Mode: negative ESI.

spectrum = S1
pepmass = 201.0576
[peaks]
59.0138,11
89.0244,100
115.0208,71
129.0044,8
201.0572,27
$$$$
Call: Fragments with one fitting formula: 89.0244 C3H5O3-, 59.0138 C2H3O2-. The spectrum may be mixed. Elutes at 2.8 min. Collision energy 40.

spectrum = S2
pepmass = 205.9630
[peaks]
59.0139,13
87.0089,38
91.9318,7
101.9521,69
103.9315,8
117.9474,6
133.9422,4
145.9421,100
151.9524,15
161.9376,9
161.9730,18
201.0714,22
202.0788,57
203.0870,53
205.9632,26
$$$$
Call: Neutral losses: CO2 to 161.9730, C2H4O2 to 145.9421. Elutes at 2.8 min. Collision energy 40.

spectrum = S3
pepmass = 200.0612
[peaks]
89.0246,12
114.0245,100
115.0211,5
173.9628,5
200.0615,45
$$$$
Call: No annotation. Elutes at 2.8 min. Collision energy 40.

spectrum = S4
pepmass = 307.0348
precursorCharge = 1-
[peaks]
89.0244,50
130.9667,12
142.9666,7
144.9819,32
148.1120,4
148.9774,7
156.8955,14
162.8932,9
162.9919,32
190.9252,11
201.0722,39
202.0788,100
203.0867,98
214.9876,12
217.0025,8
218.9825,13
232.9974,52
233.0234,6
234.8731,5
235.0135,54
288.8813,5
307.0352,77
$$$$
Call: Neutral losses: C6H10O5 to 144.9819. Fragments with one fitting formula: 89.0244 C3H5O3-. Elutes at 2.8 min. Collision energy 40.

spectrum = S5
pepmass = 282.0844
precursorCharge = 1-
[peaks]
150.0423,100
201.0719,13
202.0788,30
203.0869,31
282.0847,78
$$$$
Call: Tentatively Guanosine, Nc1nc2c(ncn2C2OC(CO)C(O)C2O)c(=O)[nH]1 or a related isomer (C10H13N5O5, [M-H]-). Elutes at 2.7 min. Collision energy 20.
Possible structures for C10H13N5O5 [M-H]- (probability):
  0.22 Guanosine, Nc1nc2c(ncn2C2OC(CO)C(O)C2O)c(=O)[nH]1
  0.78 something else
Peaks:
  m/z 150.0423 C5H4N5O-
  m/z 282.0847 C10H12N5O5- (precursor)

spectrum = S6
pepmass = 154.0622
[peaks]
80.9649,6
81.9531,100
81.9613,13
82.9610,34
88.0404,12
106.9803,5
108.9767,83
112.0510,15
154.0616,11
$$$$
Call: Ion formula probably C6H8N3O2-. Elutes at 2.7 min. Collision energy 30.

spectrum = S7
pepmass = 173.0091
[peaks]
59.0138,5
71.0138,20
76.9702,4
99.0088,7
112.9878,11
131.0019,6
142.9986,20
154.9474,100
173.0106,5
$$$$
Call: The ion is C6H5O6-. The spectrum may be mixed. Elutes at 3.0 min. Collision energy 40.

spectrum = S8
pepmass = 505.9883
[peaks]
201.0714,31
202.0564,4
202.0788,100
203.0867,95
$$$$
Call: Reads as copper adduct ion (CuC13H18N3O12Cl-). Elutes at 2.9 min. Collision energy 10.

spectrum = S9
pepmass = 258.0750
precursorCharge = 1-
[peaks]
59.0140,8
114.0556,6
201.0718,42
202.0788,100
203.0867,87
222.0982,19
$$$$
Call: The ion is C8H17ClNO6-. Another ion of the same compound would help confirm this. Much of the strong signal is not assigned to this ion. Elutes at 2.9 min. Collision energy 40.

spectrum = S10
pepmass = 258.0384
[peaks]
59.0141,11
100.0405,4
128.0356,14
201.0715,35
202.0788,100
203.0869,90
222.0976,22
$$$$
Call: Ion formula probably C11H9NNaO5-. Another ion of the same compound would help confirm this. Much of the strong signal is not assigned to this ion. The spectrum may be mixed. Elutes at 2.7 min. Collision energy 50.

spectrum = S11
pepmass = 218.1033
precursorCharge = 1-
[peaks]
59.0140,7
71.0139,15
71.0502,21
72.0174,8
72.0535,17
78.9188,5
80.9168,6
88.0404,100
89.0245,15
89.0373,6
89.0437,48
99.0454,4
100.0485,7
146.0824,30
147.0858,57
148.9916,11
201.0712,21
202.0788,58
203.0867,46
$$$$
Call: [M-H]- of C9H17NO5; best candidate, uncertain: pantothenic acid, CC(C)(CO)C(O)C(=O)NCCC(=O)O. Much of the strong signal is not assigned to this ion. Elutes at 2.8 min. Collision energy 40.

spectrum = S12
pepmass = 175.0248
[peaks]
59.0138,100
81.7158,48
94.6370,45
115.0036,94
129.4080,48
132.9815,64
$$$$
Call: The ion is C6H7O6-. Much of the strong signal is not assigned to this ion. The spectrum may be mixed. Elutes at 2.9 min. Collision energy 30.

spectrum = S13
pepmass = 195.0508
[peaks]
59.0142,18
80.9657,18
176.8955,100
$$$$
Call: Ion formula probably C6H11O7-. Elutes at 2.9 min. Collision energy 30.

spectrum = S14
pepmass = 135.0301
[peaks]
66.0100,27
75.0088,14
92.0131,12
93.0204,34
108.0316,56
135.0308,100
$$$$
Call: The ion is C4H7O5-. Elutes at 2.9 min. Collision energy 10.

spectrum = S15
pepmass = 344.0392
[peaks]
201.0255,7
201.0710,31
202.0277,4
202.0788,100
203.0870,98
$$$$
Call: Candidate ion formulas, none certain: C17H11FNO4S- (score 0.13, explains 94%). Elutes at 2.7 min. Collision energy 30.

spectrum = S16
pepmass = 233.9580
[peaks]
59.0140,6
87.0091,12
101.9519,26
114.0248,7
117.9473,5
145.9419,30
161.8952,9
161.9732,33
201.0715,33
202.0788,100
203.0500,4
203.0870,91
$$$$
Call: Unknown. Elutes at 2.8 min. Collision energy 40.

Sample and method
Instrument: Thermo Orbitrap Exploris 120
Sample metadata: run type: pooled QC; chromatography: HILIC; Premier ZHILIC column (2.1 × 100 mm, 1.7 μm); material: Colon
Study: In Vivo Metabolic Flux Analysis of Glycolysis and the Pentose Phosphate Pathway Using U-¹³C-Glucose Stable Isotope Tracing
